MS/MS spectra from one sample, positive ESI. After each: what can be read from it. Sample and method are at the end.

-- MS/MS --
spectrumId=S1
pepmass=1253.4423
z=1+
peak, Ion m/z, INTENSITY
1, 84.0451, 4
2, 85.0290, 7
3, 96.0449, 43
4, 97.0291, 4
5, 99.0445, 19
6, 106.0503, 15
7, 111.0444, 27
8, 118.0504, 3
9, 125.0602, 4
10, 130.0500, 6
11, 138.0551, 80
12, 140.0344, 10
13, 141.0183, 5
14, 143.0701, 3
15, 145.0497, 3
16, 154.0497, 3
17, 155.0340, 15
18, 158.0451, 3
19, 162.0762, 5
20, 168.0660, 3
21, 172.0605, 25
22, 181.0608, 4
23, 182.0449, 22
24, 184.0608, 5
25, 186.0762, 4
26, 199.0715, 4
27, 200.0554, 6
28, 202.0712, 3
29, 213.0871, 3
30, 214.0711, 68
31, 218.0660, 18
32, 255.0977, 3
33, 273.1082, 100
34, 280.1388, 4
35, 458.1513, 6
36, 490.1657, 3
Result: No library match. Formula: undetermined. Low-mass fragments fit 172.0605 C7H10NO4+, 155.0340 C7H7O4+, 140.0344 C6H6NO3+, 138.0551 C7H8NO2+, 130.0500 C5H8NO3+, 111.0444 C6H7O2+, 106.0503 C3H8NO3+, 99.0445 C5H7O2+, 96.0449 C5H6NO+. Eluted at 124 s.

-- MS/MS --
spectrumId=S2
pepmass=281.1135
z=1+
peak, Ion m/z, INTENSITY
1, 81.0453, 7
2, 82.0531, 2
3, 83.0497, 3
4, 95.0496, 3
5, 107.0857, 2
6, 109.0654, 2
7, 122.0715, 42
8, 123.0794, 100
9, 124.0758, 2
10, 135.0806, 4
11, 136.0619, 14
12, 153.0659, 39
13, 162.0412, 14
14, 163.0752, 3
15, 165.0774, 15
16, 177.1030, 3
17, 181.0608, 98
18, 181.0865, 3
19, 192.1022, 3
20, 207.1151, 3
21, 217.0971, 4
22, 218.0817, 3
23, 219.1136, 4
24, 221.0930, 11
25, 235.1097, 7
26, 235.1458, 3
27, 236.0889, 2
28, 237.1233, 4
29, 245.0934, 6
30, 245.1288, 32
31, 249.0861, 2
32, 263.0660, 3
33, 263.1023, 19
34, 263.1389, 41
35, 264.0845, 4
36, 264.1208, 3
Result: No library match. Formula: undetermined. Mass differences fit H2O to 263.1023, C2H4O2 to 221.0930. Low-mass fragments fit 162.0412 C6H4N5O+, 153.0659 C7H9N2O2+, 136.0619 C5H6N5+, 122.0715 C6H8N3+. Eluted at 127 s.

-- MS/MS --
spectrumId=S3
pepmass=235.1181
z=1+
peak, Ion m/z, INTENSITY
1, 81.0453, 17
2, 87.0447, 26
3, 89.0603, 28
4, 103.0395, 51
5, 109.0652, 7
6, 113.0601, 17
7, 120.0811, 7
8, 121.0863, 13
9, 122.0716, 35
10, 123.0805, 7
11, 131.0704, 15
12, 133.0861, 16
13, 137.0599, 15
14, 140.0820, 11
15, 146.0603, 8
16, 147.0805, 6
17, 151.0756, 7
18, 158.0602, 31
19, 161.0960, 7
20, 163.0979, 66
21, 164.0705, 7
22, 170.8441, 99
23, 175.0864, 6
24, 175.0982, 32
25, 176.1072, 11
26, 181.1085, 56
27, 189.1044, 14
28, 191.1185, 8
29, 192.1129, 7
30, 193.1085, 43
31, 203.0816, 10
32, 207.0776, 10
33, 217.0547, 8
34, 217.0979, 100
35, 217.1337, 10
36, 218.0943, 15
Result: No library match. Formula: undetermined. Mass differences fit C2H2O to 193.1085, C2H4O2 to 175.0982, C6H10O4 to 89.0603. Low-mass fragments fit 163.0979 C8H11N4+, 140.0820 C6H10N3O+, 131.0704 C6H11O3+, 122.0716 C6H8N3+, 120.0811 C8H10N+, 113.0601 C6H9O2+, 103.0395 C4H7O3+. Eluted at 154 s.

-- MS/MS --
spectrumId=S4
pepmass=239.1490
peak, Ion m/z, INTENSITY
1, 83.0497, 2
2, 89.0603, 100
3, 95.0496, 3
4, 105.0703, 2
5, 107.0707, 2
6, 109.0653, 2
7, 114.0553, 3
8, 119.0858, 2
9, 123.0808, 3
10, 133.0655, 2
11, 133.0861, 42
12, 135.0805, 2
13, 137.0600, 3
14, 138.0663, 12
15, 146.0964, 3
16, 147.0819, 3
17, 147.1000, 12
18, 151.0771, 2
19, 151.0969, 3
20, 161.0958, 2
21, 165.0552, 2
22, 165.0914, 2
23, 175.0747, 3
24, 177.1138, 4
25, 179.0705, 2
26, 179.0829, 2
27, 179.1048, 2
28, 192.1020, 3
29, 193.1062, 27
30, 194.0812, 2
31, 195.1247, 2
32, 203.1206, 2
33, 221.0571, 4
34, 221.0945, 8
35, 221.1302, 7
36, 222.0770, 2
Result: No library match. Formula: undetermined. Mass differences fit C2H6O to 193.1062. Low-mass fragments fit 138.0663 C6H8N3O+. Eluted at 127 s.

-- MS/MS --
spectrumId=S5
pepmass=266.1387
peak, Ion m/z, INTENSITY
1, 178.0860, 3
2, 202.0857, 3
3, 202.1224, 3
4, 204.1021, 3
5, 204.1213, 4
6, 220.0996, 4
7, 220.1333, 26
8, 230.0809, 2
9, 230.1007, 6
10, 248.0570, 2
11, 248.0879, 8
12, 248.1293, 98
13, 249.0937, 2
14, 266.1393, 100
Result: Reads as calcium adduct ion (CaC11H25NO2Na+). Eluted at 167 s.

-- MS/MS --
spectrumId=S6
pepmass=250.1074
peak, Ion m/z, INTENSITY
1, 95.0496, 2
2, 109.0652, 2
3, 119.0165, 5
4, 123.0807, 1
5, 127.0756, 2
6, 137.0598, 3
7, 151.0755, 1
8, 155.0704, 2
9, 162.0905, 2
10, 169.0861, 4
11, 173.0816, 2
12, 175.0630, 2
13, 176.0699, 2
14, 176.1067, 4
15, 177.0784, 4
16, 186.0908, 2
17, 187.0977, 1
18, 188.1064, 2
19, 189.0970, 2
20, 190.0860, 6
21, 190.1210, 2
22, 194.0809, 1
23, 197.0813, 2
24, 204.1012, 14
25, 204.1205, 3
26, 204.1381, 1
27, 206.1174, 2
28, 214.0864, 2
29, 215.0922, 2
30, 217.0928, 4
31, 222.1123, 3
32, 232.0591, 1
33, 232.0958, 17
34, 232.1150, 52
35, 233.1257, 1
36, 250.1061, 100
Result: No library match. Formula: undetermined. Mass differences fit CH2O2 to 204.1012, C2H4O2 to 190.0860. Low-mass fragments fit 169.0861 C9H13O3+, 137.0598 C8H9O2+. Eluted at 168 s.

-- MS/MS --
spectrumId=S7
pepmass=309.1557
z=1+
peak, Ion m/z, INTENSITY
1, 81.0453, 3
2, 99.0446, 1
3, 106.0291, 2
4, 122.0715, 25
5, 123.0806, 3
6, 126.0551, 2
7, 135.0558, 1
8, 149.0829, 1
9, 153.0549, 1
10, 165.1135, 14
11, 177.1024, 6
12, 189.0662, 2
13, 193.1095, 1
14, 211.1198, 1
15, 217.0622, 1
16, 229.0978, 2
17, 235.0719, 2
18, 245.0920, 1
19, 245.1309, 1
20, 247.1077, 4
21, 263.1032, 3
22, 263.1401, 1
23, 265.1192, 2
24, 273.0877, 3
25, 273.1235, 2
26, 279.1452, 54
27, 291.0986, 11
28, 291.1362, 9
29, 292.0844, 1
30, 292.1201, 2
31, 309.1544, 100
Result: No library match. Tentative formulas, best first: C14H21N4O4+ (77% of fragment height). Mass differences fit CH2O to 279.1452. Low-mass fragments fit 165.1135 C8H13N4+, 122.0715 C6H8N3+, 81.0453 C4H5N2+. Eluted at 118 s.

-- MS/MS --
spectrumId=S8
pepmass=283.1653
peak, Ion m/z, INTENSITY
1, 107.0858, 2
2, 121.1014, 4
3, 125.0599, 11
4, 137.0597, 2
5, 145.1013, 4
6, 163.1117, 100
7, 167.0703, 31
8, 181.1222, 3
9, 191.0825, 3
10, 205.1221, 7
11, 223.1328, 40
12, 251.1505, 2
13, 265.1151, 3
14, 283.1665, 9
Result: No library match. Formula: undetermined. Low-mass fragments fit 163.1117 C11H15O+, 125.0599 C7H9O2+. Eluted at 160 s.

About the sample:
Species named by the depositors: Bacillariophyta
Acquired on: Q Exactive
Preparation in this study: Culture extracts concentrated by PPL solid-phase extraction; analysed on a Q Exactive LC-MS.
Study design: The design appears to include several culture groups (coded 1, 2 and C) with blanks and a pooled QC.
This injection: extract: PPL solid-phase extraction
Data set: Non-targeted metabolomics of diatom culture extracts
Keywords: Diatom, Exometabolome, Environmental Metabolomics
